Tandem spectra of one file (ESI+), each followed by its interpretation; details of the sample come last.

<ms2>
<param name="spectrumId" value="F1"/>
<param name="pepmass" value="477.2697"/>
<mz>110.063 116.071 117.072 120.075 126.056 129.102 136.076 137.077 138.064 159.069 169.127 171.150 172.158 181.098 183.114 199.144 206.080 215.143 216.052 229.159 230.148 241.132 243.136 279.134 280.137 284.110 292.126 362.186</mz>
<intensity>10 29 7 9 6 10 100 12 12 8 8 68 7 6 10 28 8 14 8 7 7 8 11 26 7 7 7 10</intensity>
<assignment>"" "C5H10NO2+" "" "C3H10N3O2+" "" "C6H13N2O+" "C8H10NO+" "" "" "" "" "C9H19N2O+" "" "C9H13N2O2+" "" "C10H19N2O2+" "C11H12NO3+" "C15H19O+" "" "C16H21O+" "C10H20N3O3+" "C15H17N2O+" "" "C14H19N2O4+" "" "C13H18NO6+" "C14H18N3O4+" "C22H24N3O2+"</assignment>
</ms2>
Tentative composition C24H37N4O6+. tR 2.8 min.
Structure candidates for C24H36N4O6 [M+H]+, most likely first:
  CC(C)C(N)C(=O)NC(C(=O)NC(Cc1ccc(O)cc1)C(=O)N1CCCC1C(=O)O)C(C)C (in silico): 0.06
  CCC(N)C(=O)NC(CC(C)C)C(=O)NC(Cc1ccc(O)cc1)C(=O)N1CCCC1C(=O)O (in silico): 0.04
  other: 0.90

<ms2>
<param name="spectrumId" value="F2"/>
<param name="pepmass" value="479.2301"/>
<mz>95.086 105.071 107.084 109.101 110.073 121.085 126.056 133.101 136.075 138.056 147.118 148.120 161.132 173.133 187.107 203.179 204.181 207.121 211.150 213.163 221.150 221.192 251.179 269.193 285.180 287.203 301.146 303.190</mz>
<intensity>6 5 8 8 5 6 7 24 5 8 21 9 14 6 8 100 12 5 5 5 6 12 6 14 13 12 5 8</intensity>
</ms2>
Small ions: 133.101 C10H13+, 121.085 C5H13O3+, 109.101 C8H13+, 95.086 C7H11+. tR 3.3 min.

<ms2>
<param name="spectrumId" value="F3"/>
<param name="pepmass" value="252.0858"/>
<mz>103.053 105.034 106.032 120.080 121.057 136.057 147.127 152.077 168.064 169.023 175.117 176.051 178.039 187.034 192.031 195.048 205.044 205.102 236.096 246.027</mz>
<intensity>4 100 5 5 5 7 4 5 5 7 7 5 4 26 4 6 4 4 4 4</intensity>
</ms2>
Tentative formulas, best first: C10H13F3NO3+, score 0.27. tR 2.5 min.

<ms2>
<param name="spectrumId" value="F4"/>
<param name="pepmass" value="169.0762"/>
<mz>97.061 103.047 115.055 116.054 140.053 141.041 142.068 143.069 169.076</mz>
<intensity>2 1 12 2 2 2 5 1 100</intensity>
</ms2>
Composition C11H9N2+; not identified further. This scan alone may not settle the call. tR 2.5 min.

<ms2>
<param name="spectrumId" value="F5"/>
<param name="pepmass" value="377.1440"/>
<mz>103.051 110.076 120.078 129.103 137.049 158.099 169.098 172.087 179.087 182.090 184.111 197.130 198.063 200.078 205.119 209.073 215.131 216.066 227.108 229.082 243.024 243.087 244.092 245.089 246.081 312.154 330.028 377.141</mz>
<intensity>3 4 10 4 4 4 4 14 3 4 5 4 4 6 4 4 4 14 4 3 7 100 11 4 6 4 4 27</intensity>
<assignment>"" "" "C3H10N3O2+" "C6H13N2O+" "" "" "" "C10H10N3+" "" "" "C13H14N+" "" "" "" "" "" "" "C12H10NO3+" "" "" "" "" "" "" "" "" "" "C17H21N4O6+ precursor"</assignment>
</ms2>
Tentatively Riboflavin, Cc1cc2nc3c(=O)[nH]c(=O)nc-3n(CC(O)C(O)C(O)CO)c2cc1C (C17H20N4O6, [M+H]+). Class: Pteridines and derivatives. tR 2.8 min.
Structure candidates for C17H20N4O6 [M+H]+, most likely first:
  Riboflavin, Cc1cc2nc3c(=O)[nH]c(=O)nc-3n(CC(O)C(O)C(O)CO)c2cc1C: 0.69
  Cc1cc2nc(-c3nnco3)c(=O)n(CC(O)C(O)C(O)CO)c2cc1C: 0.08
  Cc1cc2nc3[nH]c(=O)n(CC(O)C(O)C(O)CO)c(=O)c3nc2cc1C: 0.06
  Cc1cccc2c1nc1c(=O)n(C)c(=O)nc-1n2CC(O)C(O)C(O)CO: 0.05
  other: 0.12

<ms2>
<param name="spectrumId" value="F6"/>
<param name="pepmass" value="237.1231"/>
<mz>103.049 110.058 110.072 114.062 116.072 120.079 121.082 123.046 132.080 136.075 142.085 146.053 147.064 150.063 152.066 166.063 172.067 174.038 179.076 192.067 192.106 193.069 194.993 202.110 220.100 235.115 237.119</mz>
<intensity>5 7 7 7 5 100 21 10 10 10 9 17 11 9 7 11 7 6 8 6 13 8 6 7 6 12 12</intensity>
<assignment>"C3H7N2O2+" "C6H8NO+" "" "" "" "C8H10N+" "" "" "C9H10N+" "C8H10NO+" "C7H12NO2+ (loss of C5H5NO)" "" "" "" "" "C12H8N+ (loss of H9NO3)" "" "" "" "C10H10NO3+ (loss of C2H7N)" "" "" "" "" "" "" ""</assignment>
</ms2>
Likely formula C12H16N2O3 ([M+H]+, ion C12H17N2O3+). tR 0.7 min.

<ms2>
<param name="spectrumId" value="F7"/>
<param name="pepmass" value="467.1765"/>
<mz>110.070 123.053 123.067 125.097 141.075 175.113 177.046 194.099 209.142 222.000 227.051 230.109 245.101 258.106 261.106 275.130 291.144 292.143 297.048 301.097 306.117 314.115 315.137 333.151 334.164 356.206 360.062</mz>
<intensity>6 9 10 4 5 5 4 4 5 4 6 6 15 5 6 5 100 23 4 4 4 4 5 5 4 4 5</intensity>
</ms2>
Losses from the precursor: C6H8O6 to 291.144. Small ions: 141.075 C5H9N4O+. Tentative formulas, best first: C20H27N4O9+, score 0.09. tR 1.3 min.

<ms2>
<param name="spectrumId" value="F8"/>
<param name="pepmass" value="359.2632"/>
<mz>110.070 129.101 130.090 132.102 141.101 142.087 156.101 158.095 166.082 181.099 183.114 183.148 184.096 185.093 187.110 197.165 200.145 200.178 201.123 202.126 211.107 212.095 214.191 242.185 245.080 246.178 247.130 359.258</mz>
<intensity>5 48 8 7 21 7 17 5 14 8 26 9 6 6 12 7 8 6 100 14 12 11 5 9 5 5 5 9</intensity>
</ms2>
Small ions: 142.087 C7H12NO2+. Tentative formulas, best first: C17H35N4O4+, score 0.15. tR 3.0 min.

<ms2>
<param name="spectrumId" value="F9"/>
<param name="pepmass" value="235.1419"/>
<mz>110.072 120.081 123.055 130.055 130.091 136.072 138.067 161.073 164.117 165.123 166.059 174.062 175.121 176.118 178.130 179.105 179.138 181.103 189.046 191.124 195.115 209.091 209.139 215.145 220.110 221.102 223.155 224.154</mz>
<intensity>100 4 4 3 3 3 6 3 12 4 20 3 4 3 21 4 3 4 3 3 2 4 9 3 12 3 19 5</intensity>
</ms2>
Tentative formulas, best first: C13H19N2O2+, score 0.11. tR 2.9 min.

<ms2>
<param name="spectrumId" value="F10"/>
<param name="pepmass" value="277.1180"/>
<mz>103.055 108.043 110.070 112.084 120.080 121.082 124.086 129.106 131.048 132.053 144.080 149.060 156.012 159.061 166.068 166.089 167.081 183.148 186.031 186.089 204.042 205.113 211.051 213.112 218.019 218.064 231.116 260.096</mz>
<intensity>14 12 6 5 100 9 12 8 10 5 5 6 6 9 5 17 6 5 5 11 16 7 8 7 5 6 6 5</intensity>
<assignment>"C8H7+" "C6H6NO+" "" "" "C8H10N+" "" "" "" "C9H7O+" "" "C10H10N+" "C9H9O2+" "" "" "" "" "C8H11N2O2+" "" "" "" "" "" "C12H7N2O2+ (loss of C2H10O2)" "" "" "" "" ""</assignment>
</ms2>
Likely formula C14H16N2O4 ([M+H]+, ion C14H17N2O4+). Class: Carboxylic acids and derivatives. tR 2.8 min.
Structure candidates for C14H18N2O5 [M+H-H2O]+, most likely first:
  Glutamylphenylalanine, NC(CCC(=O)NC(Cc1ccccc1)C(=O)O)C(=O)O: 0.19
  other: 0.81

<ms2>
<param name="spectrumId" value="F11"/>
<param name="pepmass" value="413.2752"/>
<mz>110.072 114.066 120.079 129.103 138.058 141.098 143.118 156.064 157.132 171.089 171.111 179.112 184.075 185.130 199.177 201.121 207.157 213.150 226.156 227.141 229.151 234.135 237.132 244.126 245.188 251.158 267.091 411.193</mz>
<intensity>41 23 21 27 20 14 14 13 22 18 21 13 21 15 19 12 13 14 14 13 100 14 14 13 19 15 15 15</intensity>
<assignment>"C5H8N3+" "C4H8N3O+" "C8H10N+" "C6H13N2O+" "" "" "C7H15N2O+" "" "C8H17N2O+" "C11H11N2+" "C8H15N2O2+" "C5H15N4O3+" "C12H10NO+" "C14H17+" "" "C9H17N2O3+" "" "" "" "" "" "C10H20NO5+" "C11H17N4O2+" "" "" "C10H23N2O5+" "" ""</assignment>
</ms2>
Likely formula C20H36N4O5 ([M+H]+, ion C20H37N4O5+). This scan alone may not settle the call. tR 3.3 min.

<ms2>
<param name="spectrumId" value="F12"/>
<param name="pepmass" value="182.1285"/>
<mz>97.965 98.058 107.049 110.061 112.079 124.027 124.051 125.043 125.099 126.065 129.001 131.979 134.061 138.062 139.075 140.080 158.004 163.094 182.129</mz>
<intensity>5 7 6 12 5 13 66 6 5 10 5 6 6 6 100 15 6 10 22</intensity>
<assignment>"" "C5H8NO+ (loss of C4H8N2)" "C7H7O+ (loss of C2H9N3)" "C6H8NO+ (loss of C3H8N2)" "" "" "C5H6N3O+ (loss of C4H10)" "" "" "C5H8N3O+ (loss of C4H8)" "" "" "" "" "" "" "" "" "C9H16N3O+ precursor"</assignment>
</ms2>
Likely formula C9H15N3O ([M+H]+, ion C9H16N3O+). This scan alone may not settle the call. tR 2.7 min.

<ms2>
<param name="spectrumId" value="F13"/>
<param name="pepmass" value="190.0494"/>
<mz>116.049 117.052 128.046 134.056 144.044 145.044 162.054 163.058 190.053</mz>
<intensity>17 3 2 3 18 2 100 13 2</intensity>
<assignment>"C8H6N+ (loss of C2H2O3)" "" "" "" "C9H6NO+ (loss of CH2O2)" "" "C9H8NO2+ (loss of CO)" "" ""</assignment>
</ms2>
[M+H]+ of C10H7NO3, probably Kynurenic acid, O=C(O)c1cc(=O)c2ccccc2[nH]1. Class: Quinolines and derivatives. tR 1.2 min.
Structure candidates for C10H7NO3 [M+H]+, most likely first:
  Kynurenic acid, O=C(O)c1cc(=O)c2ccccc2[nH]1: 0.80
  8-hydroxy-2-quinolinecarboxylic acid, O=C(O)c1ccc2cccc(O)c2n1: 0.05
  other: 0.15

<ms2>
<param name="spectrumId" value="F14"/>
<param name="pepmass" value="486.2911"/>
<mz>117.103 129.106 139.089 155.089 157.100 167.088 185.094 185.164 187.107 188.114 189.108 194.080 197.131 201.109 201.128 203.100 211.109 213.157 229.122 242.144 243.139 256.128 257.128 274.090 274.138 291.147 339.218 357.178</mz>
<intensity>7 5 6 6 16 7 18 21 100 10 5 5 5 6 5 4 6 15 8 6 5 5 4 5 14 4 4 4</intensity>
<assignment>"C5H13N2O+" "" "" "" "C12H13+" "" "" "C10H21N2O+" "C8H15N2O3+" "C6H14N5O2+" "" "C10H12NO3+" "C15H17+" "" "C14H17O+" "" "" "" "C15H17O2+" "C6H20N5O5+" "C16H19O2+" "C11H18N3O4+" "C15H17N2O2+" "C11H16NO7+" "C11H20N3O5+" "" "" ""</assignment>
</ms2>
Likely formula C22H39N5O7 ([M+H]+, ion C22H40N5O7+). Class: Polypeptides. This scan alone may not settle the call. tR 2.3 min.
Structure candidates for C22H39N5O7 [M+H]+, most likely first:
  CC(C)CC(NC(=O)C(N)C(C)C)C(=O)NC(CO)C(=O)N1CCCC1C(=O)NC(C)C(=O)O: 0.28
  CCC(C)C(NC(=O)C(N)C(C)C)C(=O)NC(CO)C(=O)N1CCCC1C(=O)NC(C)C(=O)O (in silico): 0.04
  other: 0.68

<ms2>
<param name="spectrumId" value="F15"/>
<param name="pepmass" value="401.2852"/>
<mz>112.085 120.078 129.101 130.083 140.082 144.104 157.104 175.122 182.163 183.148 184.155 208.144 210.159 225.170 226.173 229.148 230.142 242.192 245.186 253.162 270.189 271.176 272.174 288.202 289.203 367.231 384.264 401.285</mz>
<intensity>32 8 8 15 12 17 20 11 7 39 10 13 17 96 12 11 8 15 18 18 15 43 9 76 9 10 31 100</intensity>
<assignment>"" "" "C6H13N2O+" "" "C6H10N3O+" "" "" "C11H15N2+" "C10H20N3+" "C10H19N2O+" "C8H18N5+" "C11H18N3O+" "C11H20N3O+" "C11H21N4O+" "" "" "" "" "C12H25N2O3+" "C7H21N6O4+" "" "C12H23N4O3+" "C16H22N3O+" "C12H26N5O3+" "" "" "" "C18H37N6O4+ precursor"</assignment>
</ms2>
[M+H]+ of C18H36N6O4; a weak lead is Arg-Ile-Ile, CCC(C)C(NC(=O)C(NC(=O)C(N)CCCN=C(N)N)C(C)CC)C(=O)O or something close to it. Class: Polypeptides. tR 3.2 min.

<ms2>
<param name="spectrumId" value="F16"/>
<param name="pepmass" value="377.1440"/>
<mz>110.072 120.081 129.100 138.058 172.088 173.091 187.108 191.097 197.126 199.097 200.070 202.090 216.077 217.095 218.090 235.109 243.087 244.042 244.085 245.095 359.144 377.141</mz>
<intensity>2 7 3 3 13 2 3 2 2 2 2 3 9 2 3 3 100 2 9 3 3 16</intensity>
<assignment>"" "C8H10N+" "" "" "" "" "" "" "" "" "" "" "C11H10N3O2+" "" "" "" "" "" "C16H10N3+" "" "" "C17H21N4O6+ precursor"</assignment>
</ms2>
[M+H]+ of C17H20N4O6, probably Riboflavin, Cc1cc2nc3c(=O)[nH]c(=O)nc-3n(CC(O)C(O)C(O)CO)c2cc1C. Class: Pteridines and derivatives. tR 2.8 min.
Structure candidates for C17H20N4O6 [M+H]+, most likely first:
  Riboflavin, Cc1cc2nc3c(=O)[nH]c(=O)nc-3n(CC(O)C(O)C(O)CO)c2cc1C: 0.88
  other: 0.12

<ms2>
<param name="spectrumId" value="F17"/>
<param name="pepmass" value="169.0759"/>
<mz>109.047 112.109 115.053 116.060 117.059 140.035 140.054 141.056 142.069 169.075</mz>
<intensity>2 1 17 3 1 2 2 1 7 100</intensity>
<assignment>"" "" "C9H7+ (loss of C2H2N2)" "" "" "" "" "" "" "C11H9N2+ precursor"</assignment>
</ms2>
Tentatively Norharman, c1ccc2c(c1)[nH]c1cnccc12 (C11H8N2, [M+H]+). This scan alone may not settle the call. tR 2.5 min.
Structure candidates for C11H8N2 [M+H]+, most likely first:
  Norharman, c1ccc2c(c1)[nH]c1cnccc12: 0.55
  5-Carboline, c1ccc2c(c1)[nH]c1ccncc12: 0.04
  other: 0.41

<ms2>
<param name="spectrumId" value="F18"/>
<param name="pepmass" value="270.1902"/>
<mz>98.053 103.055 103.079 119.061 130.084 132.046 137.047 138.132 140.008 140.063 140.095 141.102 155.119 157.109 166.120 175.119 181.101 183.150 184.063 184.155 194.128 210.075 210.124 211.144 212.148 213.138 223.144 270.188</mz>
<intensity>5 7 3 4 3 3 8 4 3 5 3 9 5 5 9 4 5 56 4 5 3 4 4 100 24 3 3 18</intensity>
<assignment>"" "C8H7+" "" "" "" "" "" "" "" "" "" "C7H13N2O+" "C8H15N2O+" "C6H13N4O+" "" "" "" "C10H19N2O+ (loss of C2H5N3O)" "" "" "" "" "C10H16N3O2+ (loss of C2H8N2)" "C11H19N2O2+ (loss of CH5N3)" "" "" "" ""</assignment>
</ms2>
Likely formula C12H23N5O2 ([M+H]+, ion C12H24N5O2+). Class: Carboxylic acids and derivatives. tR 0.9 min.
Structure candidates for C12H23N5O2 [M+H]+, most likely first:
  cyclo(L-Leu-Arg), CC(C)CC1NC(=O)C(CCCNC(=N)N)NC1=O: 0.45
  CCC(C)C1NC(=O)C(CCCNC(=N)N)NC1=O (in silico): 0.08
  other: 0.47

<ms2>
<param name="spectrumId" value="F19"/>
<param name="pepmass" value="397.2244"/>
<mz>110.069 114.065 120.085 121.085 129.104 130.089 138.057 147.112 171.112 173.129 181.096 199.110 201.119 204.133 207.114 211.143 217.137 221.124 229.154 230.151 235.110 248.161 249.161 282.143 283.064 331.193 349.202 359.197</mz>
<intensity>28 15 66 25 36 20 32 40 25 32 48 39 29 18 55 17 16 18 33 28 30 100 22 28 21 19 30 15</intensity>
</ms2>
Small ions: 121.085 C5H13O3+. tR 3.2 min.

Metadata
Source given for the study: animalia
Acquired on: maXis
Preparation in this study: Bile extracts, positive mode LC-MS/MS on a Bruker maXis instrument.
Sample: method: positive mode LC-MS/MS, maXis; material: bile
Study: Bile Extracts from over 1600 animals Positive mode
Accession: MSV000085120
